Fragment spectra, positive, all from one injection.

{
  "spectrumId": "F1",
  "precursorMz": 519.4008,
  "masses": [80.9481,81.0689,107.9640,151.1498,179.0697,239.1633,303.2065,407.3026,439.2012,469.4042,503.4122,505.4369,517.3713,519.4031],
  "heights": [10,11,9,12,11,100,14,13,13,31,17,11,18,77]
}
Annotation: Best ion formula, uncertain: C32H55O5+. A better scan would help confirm this. Retention 349 s.

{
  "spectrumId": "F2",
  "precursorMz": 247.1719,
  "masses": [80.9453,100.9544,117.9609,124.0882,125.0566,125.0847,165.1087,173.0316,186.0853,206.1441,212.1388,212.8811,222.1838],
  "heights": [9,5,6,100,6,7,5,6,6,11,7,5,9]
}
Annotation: Best ion formula, uncertain: C16H23O2+. A better scan would help confirm this. (p = 0.71). Retention 351 s.

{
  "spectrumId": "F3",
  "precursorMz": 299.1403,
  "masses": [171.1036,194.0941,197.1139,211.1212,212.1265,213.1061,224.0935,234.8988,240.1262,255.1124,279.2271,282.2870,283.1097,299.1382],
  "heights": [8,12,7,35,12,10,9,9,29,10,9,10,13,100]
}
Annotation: Best ion formula, uncertain: C17H19N2O3+. A better scan would help confirm this. Retention 347 s.

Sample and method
Source: Homo sapiens
MS platform: maXis
Study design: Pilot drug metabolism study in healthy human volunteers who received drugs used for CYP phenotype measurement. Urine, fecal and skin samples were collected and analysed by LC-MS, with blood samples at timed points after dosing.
Title: DrugMetabolism
